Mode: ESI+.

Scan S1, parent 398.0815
- very strong (above 50% of base peak): 378.0749 [C17H14F2N3O3S+ (loss of HF)]	398.0806 [precursor]
- strong (15-50%): 319.1043 [C17H14F3N2O+ (*c1ccc(-n2nc(C(F)(F)F)cc2-c2ccc(CO)cc2)cc1)]
- medium (4-15%): 157.1020	269.0922	286.0734	287.0794 [C16H10F3N2+]	289.0939 [C16H12F3N2+]	317.0914	318.0971 [C17H14F2NO3+ (loss of HFN2S)]	320.1060	368.0670 [C16H13F3N3O2S+ (loss of CH2O)]	379.0778	380.0700 [C17H13F3N3O2S+ (loss of H2O)]
Interpretation: [M+H]+ of C17H14F3N3O3S, probably hydroxycelecoxib, NS(=O)(=O)c1ccc(-n2nc(C(F)(F)F)cc2-c2ccc(CO)cc2)cc1. Class: Azoles. Eluted at 407 s.
Candidates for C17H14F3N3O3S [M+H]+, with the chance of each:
  hydroxycelecoxib, NS(=O)(=O)c1ccc(-n2nc(C(F)(F)F)cc2-c2ccc(CO)cc2)cc1: 72%
  other: 28%

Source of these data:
Organisms in the study include: Homo sapiens, Rattus norvegicus
Acquired on: maXis
Preparation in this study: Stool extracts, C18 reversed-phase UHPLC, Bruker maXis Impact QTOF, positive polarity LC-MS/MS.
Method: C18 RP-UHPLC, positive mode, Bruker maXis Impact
Material: stool
Title: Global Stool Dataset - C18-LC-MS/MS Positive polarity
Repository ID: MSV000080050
